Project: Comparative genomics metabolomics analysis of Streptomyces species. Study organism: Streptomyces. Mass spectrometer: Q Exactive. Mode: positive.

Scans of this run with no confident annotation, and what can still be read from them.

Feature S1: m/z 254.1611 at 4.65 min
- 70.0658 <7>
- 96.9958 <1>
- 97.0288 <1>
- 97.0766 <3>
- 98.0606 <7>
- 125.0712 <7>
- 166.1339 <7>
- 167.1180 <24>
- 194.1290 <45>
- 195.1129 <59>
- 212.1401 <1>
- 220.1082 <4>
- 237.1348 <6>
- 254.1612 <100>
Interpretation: Assigned ions: 195.1129 C10H15N2O2+, 194.1290 C10H16N3O+, 167.1180 C9H15N2O+, 166.1339 C9H16N3+, 98.0606 C5H8NO+, 70.0658 C4H8N+. [M+H]+ of C11H19N5O2; a weak lead is Verpacamide A, NC(N)=NCCCC1NC(=O)C2CCCN2C1=O or something close to it. Class: Carboxylic acids and derivatives.
Chance of each structure for C11H19N5O2 [M+H]+: Verpacamide A, NC(N)=NCCCC1NC(=O)C2CCCN2C1=O, p=0.59; something else, p=0.41

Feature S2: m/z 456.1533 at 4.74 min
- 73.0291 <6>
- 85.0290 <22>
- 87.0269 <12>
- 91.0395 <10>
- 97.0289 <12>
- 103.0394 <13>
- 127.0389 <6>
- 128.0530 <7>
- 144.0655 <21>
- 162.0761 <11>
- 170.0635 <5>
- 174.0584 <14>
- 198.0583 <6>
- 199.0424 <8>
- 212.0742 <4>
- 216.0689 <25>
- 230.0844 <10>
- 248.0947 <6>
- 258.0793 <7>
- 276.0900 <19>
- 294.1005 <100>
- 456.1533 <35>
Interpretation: Fragments: 276.0900 C11H18NO5S+, 216.0689 C9H14NO3S+, 144.0655 C6H10NO3+, 85.0290 C4H5O2+. Ion formula probably C17H30NO11S+.

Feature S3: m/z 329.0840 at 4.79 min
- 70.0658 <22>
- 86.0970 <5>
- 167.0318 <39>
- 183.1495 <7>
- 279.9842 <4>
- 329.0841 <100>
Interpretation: Neutral losses: C6H10O5 to 167.0318. Small ions: 86.0970 C5H12N+, 70.0658 C4H8N+. Often a marker: 70.0658 (proline immonium); isomers are possible.
